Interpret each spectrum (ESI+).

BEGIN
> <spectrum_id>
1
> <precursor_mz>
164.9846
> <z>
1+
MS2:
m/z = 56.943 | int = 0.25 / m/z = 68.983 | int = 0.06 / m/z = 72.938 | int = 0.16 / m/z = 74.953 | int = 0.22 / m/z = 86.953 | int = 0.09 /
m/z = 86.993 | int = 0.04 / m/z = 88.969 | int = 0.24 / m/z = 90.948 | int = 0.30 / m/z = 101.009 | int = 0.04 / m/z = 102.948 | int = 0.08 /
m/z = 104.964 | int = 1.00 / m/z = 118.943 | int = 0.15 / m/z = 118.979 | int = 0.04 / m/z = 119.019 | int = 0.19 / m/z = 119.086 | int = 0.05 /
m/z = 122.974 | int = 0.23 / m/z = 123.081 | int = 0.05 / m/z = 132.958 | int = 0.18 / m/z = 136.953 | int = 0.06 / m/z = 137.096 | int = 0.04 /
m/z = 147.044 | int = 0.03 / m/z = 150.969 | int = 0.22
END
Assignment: Reads as inorganic or metal-containing ion. Observed at 336 s. Collision energy 40.

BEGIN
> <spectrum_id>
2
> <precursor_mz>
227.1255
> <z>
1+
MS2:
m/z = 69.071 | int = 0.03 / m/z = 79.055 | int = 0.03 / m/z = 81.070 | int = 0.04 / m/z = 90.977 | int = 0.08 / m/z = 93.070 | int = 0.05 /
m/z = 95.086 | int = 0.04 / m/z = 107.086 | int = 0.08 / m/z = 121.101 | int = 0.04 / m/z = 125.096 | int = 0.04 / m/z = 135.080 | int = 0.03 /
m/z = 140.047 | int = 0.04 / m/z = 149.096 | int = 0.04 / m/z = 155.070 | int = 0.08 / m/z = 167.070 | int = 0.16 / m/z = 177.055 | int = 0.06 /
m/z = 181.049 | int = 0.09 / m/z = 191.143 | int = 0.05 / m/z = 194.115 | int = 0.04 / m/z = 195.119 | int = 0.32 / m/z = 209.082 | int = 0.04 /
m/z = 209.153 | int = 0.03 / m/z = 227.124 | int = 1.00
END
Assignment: Small ions: 69.071 C5H9+. The spectrum may be mixed. Observed at 333 s. Collision energy 40.

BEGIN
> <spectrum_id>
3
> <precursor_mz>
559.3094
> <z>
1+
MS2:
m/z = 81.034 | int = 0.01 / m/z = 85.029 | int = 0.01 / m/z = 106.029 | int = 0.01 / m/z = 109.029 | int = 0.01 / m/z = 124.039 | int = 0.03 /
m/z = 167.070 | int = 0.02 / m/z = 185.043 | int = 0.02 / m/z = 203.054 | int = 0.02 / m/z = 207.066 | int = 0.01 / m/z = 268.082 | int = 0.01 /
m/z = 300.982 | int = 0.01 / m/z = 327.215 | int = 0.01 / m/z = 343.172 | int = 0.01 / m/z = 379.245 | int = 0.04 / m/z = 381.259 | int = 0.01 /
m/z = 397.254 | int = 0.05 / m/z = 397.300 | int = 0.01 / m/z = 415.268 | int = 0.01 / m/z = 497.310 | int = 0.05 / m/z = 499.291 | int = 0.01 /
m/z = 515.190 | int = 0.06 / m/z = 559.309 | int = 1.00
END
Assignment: Losses from the precursor: C2H4O2 to 499.291. Small ions: 109.029 C6H5O2+, 85.029 C4H5O2+, 81.034 C5H5O+. Observed at 334 s. Collision energy 40.

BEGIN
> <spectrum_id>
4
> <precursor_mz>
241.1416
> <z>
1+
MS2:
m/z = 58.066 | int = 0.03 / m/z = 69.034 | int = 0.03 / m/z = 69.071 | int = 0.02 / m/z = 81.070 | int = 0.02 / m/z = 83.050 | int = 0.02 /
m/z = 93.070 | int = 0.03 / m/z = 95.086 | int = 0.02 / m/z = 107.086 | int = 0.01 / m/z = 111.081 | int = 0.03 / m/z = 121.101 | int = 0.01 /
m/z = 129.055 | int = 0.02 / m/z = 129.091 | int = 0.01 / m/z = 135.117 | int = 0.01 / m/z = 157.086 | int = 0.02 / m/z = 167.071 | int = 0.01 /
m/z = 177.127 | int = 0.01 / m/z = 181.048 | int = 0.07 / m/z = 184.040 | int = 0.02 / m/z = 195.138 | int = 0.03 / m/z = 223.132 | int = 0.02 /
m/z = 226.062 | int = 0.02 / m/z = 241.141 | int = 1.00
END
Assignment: Best ion formula, uncertain: C11H22NaO4+. Another ion of the same compound would help confirm this. Observed at 337 s. Collision energy 40.
Peak formulas, by exact mass: 69.034 = C4H5O+; 69.071 = C5H9+; 81.070 = C6H9+; 83.050 = C5H7O+; 93.070 = C7H9+; 95.086 = C7H11+; 107.086 = C8H11+; 111.081 = C7H11O+; 121.101 = C9H13+; 129.055 = C6H9O3+; 129.091 = C7H13O2+; 135.117 = C10H15+; 157.086 = C8H13O3+ (C3H9NaO lost); 241.141 = C11H22NaO4+ (precursor)

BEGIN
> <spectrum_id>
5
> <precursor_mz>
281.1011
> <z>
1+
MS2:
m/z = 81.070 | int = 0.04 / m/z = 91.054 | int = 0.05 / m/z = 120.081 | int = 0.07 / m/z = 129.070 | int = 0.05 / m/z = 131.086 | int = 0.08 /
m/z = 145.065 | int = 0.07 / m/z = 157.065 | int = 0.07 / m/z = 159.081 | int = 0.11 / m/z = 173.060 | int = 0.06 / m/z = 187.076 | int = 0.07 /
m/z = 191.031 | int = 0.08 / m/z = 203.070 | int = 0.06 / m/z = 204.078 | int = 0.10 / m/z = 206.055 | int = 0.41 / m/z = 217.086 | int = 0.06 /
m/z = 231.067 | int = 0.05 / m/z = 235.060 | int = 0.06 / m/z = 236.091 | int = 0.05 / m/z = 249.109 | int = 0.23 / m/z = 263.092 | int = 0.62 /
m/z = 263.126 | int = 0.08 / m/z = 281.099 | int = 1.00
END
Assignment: Losses from the precursor: H2O to 263.092. Small ions: 131.086 C10H11+, 129.070 C10H9+, 120.081 C8H10N+, 91.054 C7H7+, 81.070 C6H9+. The spectrum may be mixed. Observed at 336 s. Collision energy 40.

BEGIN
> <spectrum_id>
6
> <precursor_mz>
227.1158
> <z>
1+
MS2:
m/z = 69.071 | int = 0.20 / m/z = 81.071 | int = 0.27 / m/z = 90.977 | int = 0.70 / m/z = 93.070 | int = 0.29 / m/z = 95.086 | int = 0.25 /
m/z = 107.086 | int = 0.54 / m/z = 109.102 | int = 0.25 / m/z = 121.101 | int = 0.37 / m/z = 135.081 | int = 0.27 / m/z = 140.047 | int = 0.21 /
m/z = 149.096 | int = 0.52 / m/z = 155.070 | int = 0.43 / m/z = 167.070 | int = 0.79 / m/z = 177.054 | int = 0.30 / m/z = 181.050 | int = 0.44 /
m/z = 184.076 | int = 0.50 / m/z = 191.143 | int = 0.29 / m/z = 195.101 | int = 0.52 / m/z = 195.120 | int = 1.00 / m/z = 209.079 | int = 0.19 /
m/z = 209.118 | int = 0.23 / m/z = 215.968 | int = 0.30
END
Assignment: Small ions: 135.081 C9H11O+, 121.101 C9H13+, 109.102 C8H13+, 107.086 C8H11+, 95.086 C7H11+, 93.070 C7H9+, 81.071 C6H9+, 69.071 C5H9+. The spectrum may be mixed. Observed at 336 s. Collision energy 40.

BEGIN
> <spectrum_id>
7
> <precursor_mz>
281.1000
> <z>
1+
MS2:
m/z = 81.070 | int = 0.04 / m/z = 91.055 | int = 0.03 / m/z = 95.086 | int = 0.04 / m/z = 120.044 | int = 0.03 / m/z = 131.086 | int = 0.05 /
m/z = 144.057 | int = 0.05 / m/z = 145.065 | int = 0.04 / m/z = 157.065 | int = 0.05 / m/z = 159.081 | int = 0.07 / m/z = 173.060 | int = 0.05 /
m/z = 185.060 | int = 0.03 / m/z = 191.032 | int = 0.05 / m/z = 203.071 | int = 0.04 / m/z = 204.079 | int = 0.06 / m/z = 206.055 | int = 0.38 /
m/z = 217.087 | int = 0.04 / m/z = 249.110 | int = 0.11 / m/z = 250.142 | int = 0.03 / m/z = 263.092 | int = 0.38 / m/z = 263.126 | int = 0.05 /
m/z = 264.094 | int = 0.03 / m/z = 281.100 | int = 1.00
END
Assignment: Small ions: 131.086 C10H11+, 95.086 C7H11+, 91.055 C7H7+, 81.070 C6H9+. The spectrum may be mixed. Observed at 338 s. Collision energy 40.

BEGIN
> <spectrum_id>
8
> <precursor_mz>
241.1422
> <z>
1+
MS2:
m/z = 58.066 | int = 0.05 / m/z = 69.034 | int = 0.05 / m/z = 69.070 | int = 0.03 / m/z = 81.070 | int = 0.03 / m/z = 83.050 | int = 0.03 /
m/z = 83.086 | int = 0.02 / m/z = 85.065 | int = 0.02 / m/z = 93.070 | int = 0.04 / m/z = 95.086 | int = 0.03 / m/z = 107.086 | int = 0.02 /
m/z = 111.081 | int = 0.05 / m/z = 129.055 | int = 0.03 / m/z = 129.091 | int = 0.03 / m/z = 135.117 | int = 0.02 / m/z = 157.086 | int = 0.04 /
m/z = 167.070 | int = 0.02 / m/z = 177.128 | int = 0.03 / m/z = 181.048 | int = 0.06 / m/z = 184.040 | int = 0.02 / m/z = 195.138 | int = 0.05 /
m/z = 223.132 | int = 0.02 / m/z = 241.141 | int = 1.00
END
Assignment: Losses from the precursor: H2O to 223.132, CH2O2 to 195.138, CH2O2 + H2O to 177.128. Small ions: 135.117 C10H15+, 129.091 C7H13O2+, 111.081 C7H11O+, 107.086 C8H11+, 95.086 C7H11+, 93.070 C7H9+, 85.065 C5H9O+, 83.086 C6H11+, 83.050 C5H7O+, 81.070 C6H9+, 69.070 C5H9+, 69.034 C4H5O+, 58.066 C3H8N+. The spectrum may be mixed. Observed at 336 s. Collision energy 40.

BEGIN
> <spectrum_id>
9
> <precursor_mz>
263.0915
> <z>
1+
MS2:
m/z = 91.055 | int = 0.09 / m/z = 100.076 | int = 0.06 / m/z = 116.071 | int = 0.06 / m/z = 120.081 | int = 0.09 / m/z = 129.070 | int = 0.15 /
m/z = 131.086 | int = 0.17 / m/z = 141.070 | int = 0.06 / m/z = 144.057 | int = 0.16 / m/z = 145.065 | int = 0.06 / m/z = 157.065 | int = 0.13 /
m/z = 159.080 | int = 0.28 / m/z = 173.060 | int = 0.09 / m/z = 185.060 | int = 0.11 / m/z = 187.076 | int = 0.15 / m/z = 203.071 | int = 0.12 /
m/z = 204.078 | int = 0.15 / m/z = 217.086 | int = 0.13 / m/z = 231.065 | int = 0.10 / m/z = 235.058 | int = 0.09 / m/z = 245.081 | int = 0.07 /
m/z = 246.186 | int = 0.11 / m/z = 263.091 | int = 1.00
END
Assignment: Losses from the precursor: CH4O to 231.065, CH2O2 to 217.086, C2H4O2 to 203.071. Small ions: 141.070 C11H9+, 131.086 C10H11+, 129.070 C10H9+, 120.081 C8H10N+, 116.071 C5H10NO2+, 100.076 C5H10NO+, 91.055 C7H7+. Often a marker: 120.081 (phenylalanine immonium), 91.055 (benzyl or tropylium); isomers are possible. The spectrum may be mixed. Observed at 334 s. Collision energy 40.

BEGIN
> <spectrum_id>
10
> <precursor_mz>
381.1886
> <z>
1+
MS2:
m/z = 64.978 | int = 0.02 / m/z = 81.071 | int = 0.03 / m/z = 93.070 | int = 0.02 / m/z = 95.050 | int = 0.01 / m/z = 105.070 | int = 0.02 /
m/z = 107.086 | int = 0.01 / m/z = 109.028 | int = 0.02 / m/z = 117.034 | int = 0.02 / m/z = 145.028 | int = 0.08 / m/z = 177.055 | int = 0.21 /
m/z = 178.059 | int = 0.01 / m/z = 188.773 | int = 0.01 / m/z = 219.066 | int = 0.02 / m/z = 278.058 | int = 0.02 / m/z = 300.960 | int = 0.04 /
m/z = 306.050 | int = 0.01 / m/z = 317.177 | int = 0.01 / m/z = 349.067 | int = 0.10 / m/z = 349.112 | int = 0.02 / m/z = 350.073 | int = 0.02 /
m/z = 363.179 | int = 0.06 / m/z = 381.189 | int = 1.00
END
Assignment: Small ions: 107.086 C8H11+, 105.070 C8H9+, 95.050 C6H7O+, 93.070 C7H9+, 81.071 C6H9+. The spectrum may be mixed. Observed at 336 s. Collision energy 40.

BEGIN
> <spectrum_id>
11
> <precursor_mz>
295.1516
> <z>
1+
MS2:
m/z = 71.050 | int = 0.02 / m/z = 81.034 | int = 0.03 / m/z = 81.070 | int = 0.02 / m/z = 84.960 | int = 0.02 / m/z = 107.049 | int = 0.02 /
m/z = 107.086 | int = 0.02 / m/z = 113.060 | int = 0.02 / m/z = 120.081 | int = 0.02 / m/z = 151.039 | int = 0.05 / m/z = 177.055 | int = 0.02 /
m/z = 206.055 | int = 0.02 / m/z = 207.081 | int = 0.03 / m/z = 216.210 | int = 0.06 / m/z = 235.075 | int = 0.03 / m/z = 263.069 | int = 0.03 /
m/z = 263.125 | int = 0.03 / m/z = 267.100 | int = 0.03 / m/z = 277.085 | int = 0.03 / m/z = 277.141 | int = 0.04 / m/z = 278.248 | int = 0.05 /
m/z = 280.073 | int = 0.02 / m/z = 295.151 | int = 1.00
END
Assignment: Losses from the precursor: H2O to 277.141. Small ions: 120.081 C8H10N+, 107.086 C8H11+, 81.070 C6H9+, 81.034 C5H5O+, 71.050 C4H7O+. Often a marker: 120.081 (phenylalanine immonium); isomers are possible. Observed at 337 s. Collision energy 40.

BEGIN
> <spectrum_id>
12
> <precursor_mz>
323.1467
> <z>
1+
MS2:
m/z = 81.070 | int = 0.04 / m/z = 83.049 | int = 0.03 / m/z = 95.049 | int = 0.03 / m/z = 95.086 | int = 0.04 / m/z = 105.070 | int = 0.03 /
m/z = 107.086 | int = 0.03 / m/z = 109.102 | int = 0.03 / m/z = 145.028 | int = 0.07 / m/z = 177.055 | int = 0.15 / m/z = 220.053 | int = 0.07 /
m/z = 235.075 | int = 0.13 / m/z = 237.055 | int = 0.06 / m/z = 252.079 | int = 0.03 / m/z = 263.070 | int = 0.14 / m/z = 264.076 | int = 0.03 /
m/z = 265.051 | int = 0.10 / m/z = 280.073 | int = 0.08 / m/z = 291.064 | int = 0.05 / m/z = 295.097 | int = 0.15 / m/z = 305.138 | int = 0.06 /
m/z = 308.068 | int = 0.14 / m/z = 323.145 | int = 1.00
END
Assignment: Small ions: 109.102 C8H13+, 107.086 C8H11+, 105.070 C8H9+, 95.086 C7H11+, 83.049 C5H7O+, 81.070 C6H9+. The spectrum may be mixed. Observed at 336 s. Collision energy 40.

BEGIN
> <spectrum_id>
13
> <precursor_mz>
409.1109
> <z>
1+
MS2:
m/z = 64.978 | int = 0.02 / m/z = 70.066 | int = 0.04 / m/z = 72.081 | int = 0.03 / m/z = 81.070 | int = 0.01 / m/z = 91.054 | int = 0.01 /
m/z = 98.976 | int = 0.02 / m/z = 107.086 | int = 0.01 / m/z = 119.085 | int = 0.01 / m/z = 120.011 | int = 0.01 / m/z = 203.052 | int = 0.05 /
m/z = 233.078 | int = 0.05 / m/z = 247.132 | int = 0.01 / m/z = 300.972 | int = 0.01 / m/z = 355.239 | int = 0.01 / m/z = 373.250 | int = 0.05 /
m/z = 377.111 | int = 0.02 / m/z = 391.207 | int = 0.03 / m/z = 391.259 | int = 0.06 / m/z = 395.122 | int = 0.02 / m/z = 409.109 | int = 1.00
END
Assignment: Small ions: 119.085 C9H11+, 107.086 C8H11+, 91.054 C7H7+, 81.070 C6H9+, 72.081 C4H10N+, 70.066 C4H8N+. Often a marker: 91.054 (benzyl or tropylium), 70.066 (proline immonium); isomers are possible. The spectrum may be mixed. Observed at 337 s. Collision energy 40.

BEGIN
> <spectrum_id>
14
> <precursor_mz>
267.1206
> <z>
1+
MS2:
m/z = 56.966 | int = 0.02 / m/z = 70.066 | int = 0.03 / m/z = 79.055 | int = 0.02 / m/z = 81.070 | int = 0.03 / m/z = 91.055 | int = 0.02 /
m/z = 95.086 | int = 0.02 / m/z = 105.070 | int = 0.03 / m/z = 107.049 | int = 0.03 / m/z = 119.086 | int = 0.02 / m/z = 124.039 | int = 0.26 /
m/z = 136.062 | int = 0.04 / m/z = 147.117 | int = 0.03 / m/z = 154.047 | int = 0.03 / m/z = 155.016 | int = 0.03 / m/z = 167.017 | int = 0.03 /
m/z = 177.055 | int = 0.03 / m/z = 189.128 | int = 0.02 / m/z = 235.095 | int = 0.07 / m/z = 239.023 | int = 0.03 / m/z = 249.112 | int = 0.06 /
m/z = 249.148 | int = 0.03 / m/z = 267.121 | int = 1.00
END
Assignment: Small ions: 105.070 C8H9+, 95.086 C7H11+, 91.055 C7H7+, 81.070 C6H9+, 79.055 C6H7+, 70.066 C4H8N+. The spectrum may be mixed. Observed at 333 s. Collision energy 40.

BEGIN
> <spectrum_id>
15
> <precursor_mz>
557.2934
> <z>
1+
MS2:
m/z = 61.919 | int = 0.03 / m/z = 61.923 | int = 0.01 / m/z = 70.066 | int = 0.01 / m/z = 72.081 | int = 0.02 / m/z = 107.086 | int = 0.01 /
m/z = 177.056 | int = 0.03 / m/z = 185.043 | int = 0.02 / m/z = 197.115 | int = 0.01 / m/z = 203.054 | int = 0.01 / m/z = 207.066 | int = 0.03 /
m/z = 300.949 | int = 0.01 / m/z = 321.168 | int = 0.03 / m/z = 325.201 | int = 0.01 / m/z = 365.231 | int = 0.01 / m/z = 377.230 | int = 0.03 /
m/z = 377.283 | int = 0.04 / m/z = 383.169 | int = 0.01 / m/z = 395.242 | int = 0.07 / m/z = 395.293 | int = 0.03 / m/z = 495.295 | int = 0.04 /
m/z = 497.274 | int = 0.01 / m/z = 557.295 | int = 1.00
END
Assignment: Losses from the precursor: C2H4O2 to 497.274, C6H10O5 to 395.242, C6H12O6 to 377.230. Small ions: 107.086 C8H11+, 72.081 C4H10N+, 70.066 C4H8N+. Often a marker: 70.066 (proline immonium); isomers are possible. Observed at 338 s. Collision energy 40.

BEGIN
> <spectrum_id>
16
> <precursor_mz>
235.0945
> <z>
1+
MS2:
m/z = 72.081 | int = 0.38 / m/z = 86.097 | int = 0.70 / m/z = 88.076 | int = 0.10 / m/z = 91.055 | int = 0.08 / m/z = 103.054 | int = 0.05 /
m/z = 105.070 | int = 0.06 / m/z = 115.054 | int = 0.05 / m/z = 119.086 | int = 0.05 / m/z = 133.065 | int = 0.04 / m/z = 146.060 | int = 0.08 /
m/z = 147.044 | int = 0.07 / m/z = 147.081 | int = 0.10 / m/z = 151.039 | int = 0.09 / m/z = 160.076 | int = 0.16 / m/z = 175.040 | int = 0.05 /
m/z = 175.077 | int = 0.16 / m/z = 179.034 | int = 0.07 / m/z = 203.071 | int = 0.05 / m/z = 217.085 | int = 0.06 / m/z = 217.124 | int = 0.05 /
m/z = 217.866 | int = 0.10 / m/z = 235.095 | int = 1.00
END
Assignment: Small ions: 119.086 C9H11+, 105.070 C8H9+, 91.055 C7H7+, 88.076 C4H10NO+, 86.097 C5H12N+, 72.081 C4H10N+. Often a marker: 86.097 (leucine or isoleucine immonium); isomers are possible. Observed at 333 s. Collision energy 40.

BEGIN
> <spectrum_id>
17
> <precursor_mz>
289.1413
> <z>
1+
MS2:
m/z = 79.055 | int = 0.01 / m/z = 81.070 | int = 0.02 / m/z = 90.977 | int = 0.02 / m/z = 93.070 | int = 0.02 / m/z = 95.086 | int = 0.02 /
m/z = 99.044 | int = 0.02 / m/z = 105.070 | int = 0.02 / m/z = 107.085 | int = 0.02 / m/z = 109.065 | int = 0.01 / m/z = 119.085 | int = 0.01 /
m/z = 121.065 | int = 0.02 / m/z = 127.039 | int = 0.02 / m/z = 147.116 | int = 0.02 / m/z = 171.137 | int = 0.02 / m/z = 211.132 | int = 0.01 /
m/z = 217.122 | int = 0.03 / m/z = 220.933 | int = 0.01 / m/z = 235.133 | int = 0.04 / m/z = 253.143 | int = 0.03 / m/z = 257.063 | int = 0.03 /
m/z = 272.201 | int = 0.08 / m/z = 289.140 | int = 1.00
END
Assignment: Small ions: 121.065 C8H9O+, 107.085 C8H11+, 105.070 C8H9+, 95.086 C7H11+, 93.070 C7H9+, 81.070 C6H9+, 79.055 C6H7+. Observed at 334 s. Collision energy 40.

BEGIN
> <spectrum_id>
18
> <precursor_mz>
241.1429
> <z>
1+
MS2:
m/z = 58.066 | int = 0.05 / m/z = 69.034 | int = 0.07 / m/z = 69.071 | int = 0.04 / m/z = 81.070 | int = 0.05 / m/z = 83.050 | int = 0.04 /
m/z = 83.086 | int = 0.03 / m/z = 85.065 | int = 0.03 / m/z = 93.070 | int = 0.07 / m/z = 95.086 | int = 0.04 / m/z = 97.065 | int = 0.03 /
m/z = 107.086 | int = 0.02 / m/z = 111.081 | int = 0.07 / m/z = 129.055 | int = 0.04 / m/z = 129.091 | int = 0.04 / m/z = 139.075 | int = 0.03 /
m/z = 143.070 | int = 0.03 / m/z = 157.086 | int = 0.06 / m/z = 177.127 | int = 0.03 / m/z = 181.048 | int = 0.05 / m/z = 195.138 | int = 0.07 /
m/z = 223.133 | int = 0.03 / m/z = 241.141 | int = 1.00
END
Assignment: Losses from the precursor: H2O to 223.133, CH2O2 to 195.138, CH2O2 + H2O to 177.127, C6H10O4 to 95.086. Small ions: 129.055 C6H9O3+, 111.081 C7H11O+, 107.086 C8H11+, 97.065 C6H9O+, 95.086 C7H11+, 93.070 C7H9+, 85.065 C5H9O+, 83.086 C6H11+, 83.050 C5H7O+, 81.070 C6H9+, 69.071 C5H9+, 69.034 C4H5O+, 58.066 C3H8N+. Observed at 336 s. Collision energy 40.

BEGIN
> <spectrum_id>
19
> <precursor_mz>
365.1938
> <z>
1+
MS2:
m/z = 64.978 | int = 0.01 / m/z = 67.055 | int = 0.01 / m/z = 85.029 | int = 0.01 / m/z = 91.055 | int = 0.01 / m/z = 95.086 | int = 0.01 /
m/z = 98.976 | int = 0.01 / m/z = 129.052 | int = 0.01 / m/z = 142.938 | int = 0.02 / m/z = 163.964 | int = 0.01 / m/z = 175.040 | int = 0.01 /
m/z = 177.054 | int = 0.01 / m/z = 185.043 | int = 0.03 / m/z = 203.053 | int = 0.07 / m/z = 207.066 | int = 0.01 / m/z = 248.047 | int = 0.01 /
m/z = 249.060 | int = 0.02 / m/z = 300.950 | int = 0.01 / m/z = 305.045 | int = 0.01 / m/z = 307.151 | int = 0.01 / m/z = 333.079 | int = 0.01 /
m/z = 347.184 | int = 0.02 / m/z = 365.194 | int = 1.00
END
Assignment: Best ion formula, uncertain: C18H30NaO6+. The spectrum may be mixed. Observed at 333 s. Collision energy 40.
Peak formulas, by exact mass: 67.055 = C5H7+; 85.029 = C4H5O2+; 91.055 = C7H7+; 95.086 = C7H11+; 129.052 = C4H10NaO3+; 175.040 = C10H7O3+; 177.054 = C10H9O3+; 185.043 = C6H10NaO5+; 203.053 = C6H12NaO6+; 307.151 = C15H24NaO5+ (C3H6O lost); 347.184 = C18H28NaO5+ (H2O lost); 365.194 = C18H30NaO6+ (precursor)

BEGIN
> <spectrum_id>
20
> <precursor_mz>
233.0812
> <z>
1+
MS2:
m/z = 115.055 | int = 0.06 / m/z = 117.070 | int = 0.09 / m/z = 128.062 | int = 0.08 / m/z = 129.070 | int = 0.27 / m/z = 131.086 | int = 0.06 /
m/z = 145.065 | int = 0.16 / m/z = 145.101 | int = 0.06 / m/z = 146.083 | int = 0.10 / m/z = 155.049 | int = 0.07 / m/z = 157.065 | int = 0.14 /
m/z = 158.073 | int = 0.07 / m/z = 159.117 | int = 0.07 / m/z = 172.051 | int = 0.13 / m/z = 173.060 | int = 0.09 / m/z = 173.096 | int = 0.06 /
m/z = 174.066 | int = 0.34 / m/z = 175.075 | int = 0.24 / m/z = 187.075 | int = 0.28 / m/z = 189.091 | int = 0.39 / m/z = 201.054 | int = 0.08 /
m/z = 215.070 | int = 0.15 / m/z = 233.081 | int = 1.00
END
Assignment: C13H13O4+; most likely C13H12O4 as [M+H]+. No structure assigned. Observed at 335 s. Collision energy 40.
Peak formulas, by exact mass: 115.055 = C9H7+; 117.070 = C9H9+; 128.062 = C10H8+•; 129.070 = C10H9+; 131.086 = C10H11+; 145.065 = C10H9O+ (C3H4O3 lost); 145.101 = C11H13+ (C2O4 lost); 155.049 = C11H7O+ (C2H6O3 lost); 157.065 = C11H9O+ (C2H4O3 lost); 158.073 = C11H10O+•; 172.051 = C11H8O2+•; 173.060 = C11H9O2+ (C2H4O2 lost); 175.075 = C11H11O2+ (C2H2O2 lost); 189.091 = C12H13O2+ (CO2 lost); 201.054 = C12H9O3+ (CH4O lost); 233.081 = C13H13O4+ (precursor)

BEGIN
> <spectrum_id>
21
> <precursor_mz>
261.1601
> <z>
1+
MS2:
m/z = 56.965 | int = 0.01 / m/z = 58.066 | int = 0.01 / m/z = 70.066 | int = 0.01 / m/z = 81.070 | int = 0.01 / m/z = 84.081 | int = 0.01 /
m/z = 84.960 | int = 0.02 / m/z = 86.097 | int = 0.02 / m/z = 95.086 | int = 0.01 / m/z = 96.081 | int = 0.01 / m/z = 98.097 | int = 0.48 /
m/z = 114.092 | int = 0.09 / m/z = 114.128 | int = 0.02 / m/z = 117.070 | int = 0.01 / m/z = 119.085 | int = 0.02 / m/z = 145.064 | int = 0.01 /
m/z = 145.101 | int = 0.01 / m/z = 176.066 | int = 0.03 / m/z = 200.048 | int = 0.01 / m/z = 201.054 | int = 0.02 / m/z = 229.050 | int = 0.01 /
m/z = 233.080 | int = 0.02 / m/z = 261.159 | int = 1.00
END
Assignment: C15H21N2O2+; most likely C15H20N2O2 as [M+H]+. No structure assigned. This scan alone may not settle the call. The spectrum may be mixed. Observed at 335 s. Collision energy 40.
Peak formulas, by exact mass: 86.097 = C5H12N+; 98.097 = C6H12N+; 114.092 = C6H12NO+; 114.128 = C7H16N+; 261.159 = C15H21N2O2+ (precursor)

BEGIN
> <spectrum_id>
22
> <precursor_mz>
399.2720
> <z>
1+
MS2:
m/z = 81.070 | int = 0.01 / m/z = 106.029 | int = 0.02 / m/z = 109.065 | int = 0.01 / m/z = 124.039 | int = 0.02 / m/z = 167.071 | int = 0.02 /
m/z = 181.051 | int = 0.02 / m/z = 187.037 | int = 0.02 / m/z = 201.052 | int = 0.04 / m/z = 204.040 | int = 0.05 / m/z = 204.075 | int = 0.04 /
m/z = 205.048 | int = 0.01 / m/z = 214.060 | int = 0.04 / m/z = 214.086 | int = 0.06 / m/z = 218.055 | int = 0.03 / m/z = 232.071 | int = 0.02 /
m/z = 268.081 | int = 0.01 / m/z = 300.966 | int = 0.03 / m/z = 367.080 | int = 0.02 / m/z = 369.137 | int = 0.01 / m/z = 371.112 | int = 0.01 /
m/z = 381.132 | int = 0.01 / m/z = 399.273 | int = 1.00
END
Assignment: Small ions: 109.065 C7H9O+, 81.070 C6H9+. The spectrum may be mixed. Observed at 337 s. Collision energy 40.

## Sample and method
Organism: Triticum aestivum
Acquired on: Thermo Q Exactive HF-X Orbitrap
Strain: Zhengmai 7698
Extract: 80% methanol
Method: positive polarity, C18
Material: grain
Run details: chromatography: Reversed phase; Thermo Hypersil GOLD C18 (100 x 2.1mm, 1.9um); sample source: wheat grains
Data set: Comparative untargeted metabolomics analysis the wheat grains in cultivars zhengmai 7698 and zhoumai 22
